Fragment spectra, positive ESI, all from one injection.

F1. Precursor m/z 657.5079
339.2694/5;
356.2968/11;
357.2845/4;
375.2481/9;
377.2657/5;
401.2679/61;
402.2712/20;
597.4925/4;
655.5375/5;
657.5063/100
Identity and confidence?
Best ion formula, uncertain: C41H69O6+. Observed at 10.0 min.
Fragment ions: m/z 657.5063 precursor; m/z 597.4925 C39H65O4+ loss of C2H4O2; m/z 401.2679 C25H37O4+; m/z 339.2694 C24H35O+

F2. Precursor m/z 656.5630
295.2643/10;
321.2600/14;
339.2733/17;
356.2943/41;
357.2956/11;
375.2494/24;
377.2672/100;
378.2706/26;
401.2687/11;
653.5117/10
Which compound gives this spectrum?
No confident formula. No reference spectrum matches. Observed at 9.9 min.

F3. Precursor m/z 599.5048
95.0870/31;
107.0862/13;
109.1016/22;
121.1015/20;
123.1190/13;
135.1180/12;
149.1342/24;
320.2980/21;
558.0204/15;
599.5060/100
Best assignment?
Small ions: 149.1342 C11H17+, 109.1016 C8H13+, 107.0862 C8H11+, 95.0870 C7H11+. No confident formula. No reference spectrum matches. Observed at 9.8 min.
